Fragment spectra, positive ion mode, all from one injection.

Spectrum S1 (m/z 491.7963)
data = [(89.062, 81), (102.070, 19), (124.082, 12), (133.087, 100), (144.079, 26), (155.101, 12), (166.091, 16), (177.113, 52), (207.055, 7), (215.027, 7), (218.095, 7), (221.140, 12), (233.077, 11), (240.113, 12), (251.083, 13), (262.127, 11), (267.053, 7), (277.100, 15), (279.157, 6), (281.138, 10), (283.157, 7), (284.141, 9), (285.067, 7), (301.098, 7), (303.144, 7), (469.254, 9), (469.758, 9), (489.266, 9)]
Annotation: By mass alone: 89.062 C4H9O2+. Often a marker: 89.062 (polyethylene glycol unit); isomers are possible. Eluted at 233 s.

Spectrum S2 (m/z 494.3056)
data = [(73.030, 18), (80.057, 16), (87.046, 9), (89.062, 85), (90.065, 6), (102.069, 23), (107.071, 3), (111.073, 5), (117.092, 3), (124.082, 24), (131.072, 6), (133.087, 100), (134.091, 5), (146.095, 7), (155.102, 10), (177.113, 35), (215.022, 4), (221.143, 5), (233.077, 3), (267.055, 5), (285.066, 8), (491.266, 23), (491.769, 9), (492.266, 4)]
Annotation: By mass alone: 89.062 C4H9O2+, 87.046 C4H7O2+, 73.030 C3H5O2+. Often a marker: 89.062 (polyethylene glycol unit); isomers are possible. Eluted at 234 s.

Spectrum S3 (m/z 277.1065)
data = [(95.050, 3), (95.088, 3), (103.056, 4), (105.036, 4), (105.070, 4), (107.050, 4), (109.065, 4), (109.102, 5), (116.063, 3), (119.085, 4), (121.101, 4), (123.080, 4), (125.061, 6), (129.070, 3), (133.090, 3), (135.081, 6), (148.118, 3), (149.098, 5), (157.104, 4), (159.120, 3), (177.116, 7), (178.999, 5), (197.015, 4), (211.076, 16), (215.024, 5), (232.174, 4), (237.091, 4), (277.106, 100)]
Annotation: Best ion formula, uncertain: C13H18NaO5+. This scan alone may not settle the call. Eluted at 234 s.
Annotated peaks: 277.106: precursor; 157.104: C12H13+; 149.098: C10H13O+; 135.081: C9H11O+; 129.070: C10H9+; 125.061: C7H9O2+; 109.102: C8H13+; 107.050: C7H7O+; 103.056: C8H7+; 95.050: C6H7O+

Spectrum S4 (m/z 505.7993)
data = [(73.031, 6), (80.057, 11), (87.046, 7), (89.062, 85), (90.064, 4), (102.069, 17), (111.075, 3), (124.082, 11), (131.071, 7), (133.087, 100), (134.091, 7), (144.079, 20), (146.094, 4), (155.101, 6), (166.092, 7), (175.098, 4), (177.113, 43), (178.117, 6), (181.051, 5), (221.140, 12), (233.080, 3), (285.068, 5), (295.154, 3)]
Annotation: By mass alone: 89.062 C4H9O2+, 87.046 C4H7O2+, 73.031 C3H5O2+. Often a marker: 89.062 (polyethylene glycol unit); isomers are possible. Eluted at 235 s.

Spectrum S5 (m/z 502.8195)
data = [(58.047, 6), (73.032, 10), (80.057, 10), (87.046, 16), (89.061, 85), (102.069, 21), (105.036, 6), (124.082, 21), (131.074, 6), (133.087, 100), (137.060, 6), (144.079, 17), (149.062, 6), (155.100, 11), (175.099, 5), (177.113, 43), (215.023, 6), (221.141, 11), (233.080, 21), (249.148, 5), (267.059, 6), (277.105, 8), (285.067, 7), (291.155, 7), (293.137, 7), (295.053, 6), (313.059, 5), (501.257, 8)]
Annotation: By mass alone: 89.061 C4H9O2+, 87.046 C4H7O2+. Often a marker: 89.061 (polyethylene glycol unit); isomers are possible. Eluted at 236 s.

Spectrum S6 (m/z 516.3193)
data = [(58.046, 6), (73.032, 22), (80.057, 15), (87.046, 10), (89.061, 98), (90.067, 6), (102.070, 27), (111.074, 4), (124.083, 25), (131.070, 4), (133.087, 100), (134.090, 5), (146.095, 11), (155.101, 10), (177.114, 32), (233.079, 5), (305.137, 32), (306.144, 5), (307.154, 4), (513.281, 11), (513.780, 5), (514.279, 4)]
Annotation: Best ion formula, uncertain: C26H46NO9+. This scan alone may not settle the call. Eluted at 237 s.
Annotated peaks: 177.114: C8H17O4+; 146.095: C10H12N+; 133.087: C6H13O3+; 131.070: C6H11O3+; 89.061: C4H9O2+; 87.046: C4H7O2+

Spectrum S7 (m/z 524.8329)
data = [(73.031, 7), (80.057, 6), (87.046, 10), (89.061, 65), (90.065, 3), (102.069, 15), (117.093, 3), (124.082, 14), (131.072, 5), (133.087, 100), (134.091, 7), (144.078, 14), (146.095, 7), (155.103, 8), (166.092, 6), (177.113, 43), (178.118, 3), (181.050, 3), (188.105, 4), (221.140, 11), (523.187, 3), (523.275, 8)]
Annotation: By mass alone: 89.061 C4H9O2+, 87.046 C4H7O2+. Often a marker: 89.061 (polyethylene glycol unit); isomers are possible. Eluted at 237 s.

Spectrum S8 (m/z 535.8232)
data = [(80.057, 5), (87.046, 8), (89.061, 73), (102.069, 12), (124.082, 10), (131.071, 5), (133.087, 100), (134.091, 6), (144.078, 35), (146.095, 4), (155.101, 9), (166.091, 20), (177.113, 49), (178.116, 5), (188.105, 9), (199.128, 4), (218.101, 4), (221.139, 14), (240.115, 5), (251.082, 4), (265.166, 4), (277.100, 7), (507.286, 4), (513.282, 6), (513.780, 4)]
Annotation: By mass alone: 89.061 C4H9O2+, 87.046 C4H7O2+. Often a marker: 89.061 (polyethylene glycol unit); isomers are possible. Eluted at 238 s.

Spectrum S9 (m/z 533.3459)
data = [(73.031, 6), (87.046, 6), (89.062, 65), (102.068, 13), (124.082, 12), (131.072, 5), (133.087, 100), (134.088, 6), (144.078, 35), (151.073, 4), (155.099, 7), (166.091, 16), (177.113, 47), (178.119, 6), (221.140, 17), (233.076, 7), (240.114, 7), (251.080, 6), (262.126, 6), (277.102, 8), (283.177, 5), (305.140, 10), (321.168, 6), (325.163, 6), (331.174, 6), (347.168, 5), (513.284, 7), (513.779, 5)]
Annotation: By mass alone: 89.062 C4H9O2+, 87.046 C4H7O2+. Often a marker: 89.062 (polyethylene glycol unit); isomers are possible. Eluted at 238 s.

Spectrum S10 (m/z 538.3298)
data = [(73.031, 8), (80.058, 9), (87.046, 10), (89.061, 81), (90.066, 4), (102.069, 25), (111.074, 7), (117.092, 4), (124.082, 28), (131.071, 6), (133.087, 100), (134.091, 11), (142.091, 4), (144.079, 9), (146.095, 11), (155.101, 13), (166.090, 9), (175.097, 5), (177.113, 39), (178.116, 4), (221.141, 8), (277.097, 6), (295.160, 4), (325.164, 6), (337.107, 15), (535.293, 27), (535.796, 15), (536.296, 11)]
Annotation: By mass alone: 89.061 C4H9O2+, 87.046 C4H7O2+. Often a marker: 89.061 (polyethylene glycol unit); isomers are possible. Eluted at 239 s.

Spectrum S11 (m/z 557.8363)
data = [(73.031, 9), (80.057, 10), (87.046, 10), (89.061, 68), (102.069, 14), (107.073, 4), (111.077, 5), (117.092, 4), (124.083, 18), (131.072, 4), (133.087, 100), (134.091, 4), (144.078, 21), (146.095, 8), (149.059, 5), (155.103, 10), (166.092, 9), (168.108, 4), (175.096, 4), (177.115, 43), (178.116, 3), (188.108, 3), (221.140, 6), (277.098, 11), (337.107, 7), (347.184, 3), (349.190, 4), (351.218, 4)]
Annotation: By mass alone: 89.061 C4H9O2+, 87.046 C4H7O2+, 73.031 C3H5O2+. Often a marker: 89.061 (polyethylene glycol unit); isomers are possible. Eluted at 241 s.

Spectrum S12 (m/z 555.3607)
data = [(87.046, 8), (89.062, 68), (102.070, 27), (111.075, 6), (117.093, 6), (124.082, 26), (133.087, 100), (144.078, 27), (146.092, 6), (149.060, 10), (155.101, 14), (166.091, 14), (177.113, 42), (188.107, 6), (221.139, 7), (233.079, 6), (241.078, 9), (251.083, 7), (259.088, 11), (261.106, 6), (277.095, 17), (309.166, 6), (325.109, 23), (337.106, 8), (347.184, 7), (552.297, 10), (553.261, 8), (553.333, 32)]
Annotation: By mass alone: 89.062 C4H9O2+, 87.046 C4H7O2+. Often a marker: 89.062 (polyethylene glycol unit); isomers are possible. Eluted at 241 s.

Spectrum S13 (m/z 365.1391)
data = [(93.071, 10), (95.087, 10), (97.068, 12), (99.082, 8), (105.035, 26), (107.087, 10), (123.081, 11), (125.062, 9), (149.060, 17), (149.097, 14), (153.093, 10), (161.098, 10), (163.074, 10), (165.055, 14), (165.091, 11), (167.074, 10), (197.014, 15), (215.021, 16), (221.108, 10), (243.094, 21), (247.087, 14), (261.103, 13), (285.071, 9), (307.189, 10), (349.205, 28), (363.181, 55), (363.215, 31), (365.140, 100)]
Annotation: Best ion formula, uncertain: C20H22NaO5+. This scan alone may not settle the call. Eluted at 241 s.

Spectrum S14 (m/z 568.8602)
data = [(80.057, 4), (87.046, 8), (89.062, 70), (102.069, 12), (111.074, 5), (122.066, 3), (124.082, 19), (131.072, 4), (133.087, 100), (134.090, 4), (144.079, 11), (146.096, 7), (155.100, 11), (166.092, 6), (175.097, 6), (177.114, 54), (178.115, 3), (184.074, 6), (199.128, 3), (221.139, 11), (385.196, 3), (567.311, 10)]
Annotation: By mass alone: 89.062 C4H9O2+, 87.046 C4H7O2+. Often a marker: 89.062 (polyethylene glycol unit); isomers are possible. Eluted at 242 s.

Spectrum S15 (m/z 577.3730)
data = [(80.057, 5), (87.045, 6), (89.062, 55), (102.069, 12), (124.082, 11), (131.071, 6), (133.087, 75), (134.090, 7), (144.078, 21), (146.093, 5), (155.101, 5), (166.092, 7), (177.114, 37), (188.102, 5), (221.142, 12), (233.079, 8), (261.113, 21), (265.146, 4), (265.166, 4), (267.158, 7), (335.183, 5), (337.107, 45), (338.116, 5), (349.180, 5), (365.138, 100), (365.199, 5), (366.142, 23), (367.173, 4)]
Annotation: By mass alone: 89.062 C4H9O2+, 87.045 C4H7O2+. Often a marker: 89.062 (polyethylene glycol unit); isomers are possible. Eluted at 243 s.

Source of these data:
Species: Homo sapiens
Instrument: maXis
Preparation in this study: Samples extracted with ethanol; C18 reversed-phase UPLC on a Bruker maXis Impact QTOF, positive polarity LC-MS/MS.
Material: oral cavity swab
Method: C18 RP-UPLC maXis Impact positive mode
Clinical group: healthy late preterm infant
